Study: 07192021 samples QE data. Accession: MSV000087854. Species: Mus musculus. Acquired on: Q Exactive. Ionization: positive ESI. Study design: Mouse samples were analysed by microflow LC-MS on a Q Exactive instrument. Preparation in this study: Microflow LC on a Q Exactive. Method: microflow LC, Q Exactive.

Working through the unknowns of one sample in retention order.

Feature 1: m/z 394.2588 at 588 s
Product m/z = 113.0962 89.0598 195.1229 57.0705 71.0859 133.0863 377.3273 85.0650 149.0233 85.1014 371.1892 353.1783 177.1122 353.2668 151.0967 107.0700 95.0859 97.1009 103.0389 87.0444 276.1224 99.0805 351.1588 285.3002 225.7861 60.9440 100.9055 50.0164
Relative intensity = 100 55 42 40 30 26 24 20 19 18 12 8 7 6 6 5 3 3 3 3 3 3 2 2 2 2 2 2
assignment = [C7H13O+] - [C8H19O5+] [C4H9+] [C5H11+] - - [C5H9O+] [C8H5O3+] [C6H13+] - - - - [C6H15O4+] [C4H11O3+] - - - - - - - - - - - -
Likely formula C22H32O5 ([M+NH4]+, ion C22H36NO5+).

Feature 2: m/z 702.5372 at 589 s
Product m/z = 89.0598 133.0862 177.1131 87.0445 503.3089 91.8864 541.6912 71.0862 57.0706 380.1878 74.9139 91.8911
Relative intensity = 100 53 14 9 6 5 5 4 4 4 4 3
assignment = [C4H9O2+] [C6H13O3+] [C8H17O4+] [C4H7O2+] [C22H47O12+] - - [C5H11+] [C4H9+] - - -
Best ion formula, uncertain: C35H76NO12+.
Chance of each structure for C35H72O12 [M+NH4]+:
  41% CCCCCCCCCCCCCOCCOCCOCCOCCOCCOCCOCCOCCOCCOCCOCCO
  59% not listed

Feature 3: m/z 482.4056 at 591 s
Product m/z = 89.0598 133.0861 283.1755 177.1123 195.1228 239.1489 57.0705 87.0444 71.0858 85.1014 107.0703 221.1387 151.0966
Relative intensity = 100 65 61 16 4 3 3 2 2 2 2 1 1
assignment = - - [C12H27O7+] - [C8H19O5+] - - - - - - - -
Likely formula C25H52O7 ([M+NH4]+, ion C25H56NO7+). Likely class: Organooxygen compounds.
Chance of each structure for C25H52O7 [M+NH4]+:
  27% CCCCCCCCCCCCCOCCOCCOCCOCCOCCOCCO
  8% CCCCCCCCCCCC(C)OCCOCCOCCOCCOCCOCCO (in silico)
  65% not listed

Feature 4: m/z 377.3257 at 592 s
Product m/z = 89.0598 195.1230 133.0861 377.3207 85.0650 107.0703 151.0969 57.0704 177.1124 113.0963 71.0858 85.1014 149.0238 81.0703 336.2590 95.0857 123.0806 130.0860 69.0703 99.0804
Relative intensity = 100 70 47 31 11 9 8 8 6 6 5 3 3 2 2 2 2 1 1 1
assignment = - [C8H19O5+] - - [C5H9O+] [C4H11O3+] [C6H15O4+] [C4H9+] - [C7H13O+] [C5H11+] - - - - - - - - -
Tentatively 2-[2-[2-(2-tridecoxyethoxy)ethoxy]ethoxy]ethanol, CCCCCCCCCCCCCOCCOCCOCCOCCO or a related isomer (C21H44O5, [M+H]+). Likely class: Organooxygen compounds.
Chance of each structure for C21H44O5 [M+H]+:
  60% 2-[2-[2-(2-tridecoxyethoxy)ethoxy]ethoxy]ethanol, CCCCCCCCCCCCCOCCOCCOCCOCCO
  40% not listed

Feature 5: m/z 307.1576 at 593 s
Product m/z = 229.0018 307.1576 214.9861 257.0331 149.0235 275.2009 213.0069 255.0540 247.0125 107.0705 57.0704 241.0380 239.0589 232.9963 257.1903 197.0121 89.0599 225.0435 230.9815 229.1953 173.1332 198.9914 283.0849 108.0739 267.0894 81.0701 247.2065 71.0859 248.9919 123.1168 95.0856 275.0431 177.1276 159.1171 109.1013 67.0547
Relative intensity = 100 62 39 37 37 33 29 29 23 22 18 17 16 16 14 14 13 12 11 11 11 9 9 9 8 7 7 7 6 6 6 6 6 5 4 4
Low-mass fragments fit 173.1332 C13H17+, 159.1171 C12H15+, 123.1168 C9H15+, 107.0705 C4H11O3+, 95.0856 C7H11+, 89.0599 C4H9O2+, 81.0701 C6H9+, 71.0859 C5H11+, 57.0704 C4H9+.

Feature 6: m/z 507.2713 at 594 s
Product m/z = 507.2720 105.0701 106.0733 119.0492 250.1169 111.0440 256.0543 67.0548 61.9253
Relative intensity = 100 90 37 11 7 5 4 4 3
Low-mass fragments fit 105.0701 C8H9+. Ranked ion formulas (unconfirmed): C26H39N2O8+ 0.28.

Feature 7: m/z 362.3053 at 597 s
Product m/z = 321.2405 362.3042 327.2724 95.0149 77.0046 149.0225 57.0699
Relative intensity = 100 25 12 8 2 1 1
Best ion formula, uncertain: C23H40NO2+. Much of the strong signal is not assigned to this ion.

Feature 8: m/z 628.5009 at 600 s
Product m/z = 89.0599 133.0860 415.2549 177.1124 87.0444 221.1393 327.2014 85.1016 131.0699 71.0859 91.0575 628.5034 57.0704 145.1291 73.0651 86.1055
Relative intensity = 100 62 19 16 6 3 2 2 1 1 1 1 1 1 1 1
assignment = [C4H9O2+] [C6H13O3+] [C18H39O10+] [C8H17O4+] [C4H7O2+] - - - - - - [C32H70NO10+ precursor] - - - -
Tentatively CCCCCCCCCCCCCCOCCOCCOCCOCCOCCOCCOCCOCCOCCO or a related isomer (C32H66O10, [M+NH4]+). Likely class: Organooxygen compounds.
Chance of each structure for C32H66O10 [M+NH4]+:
  66% CCCCCCCCCCCCCCOCCOCCOCCOCCOCCOCCOCCOCCOCCO
  34% not listed
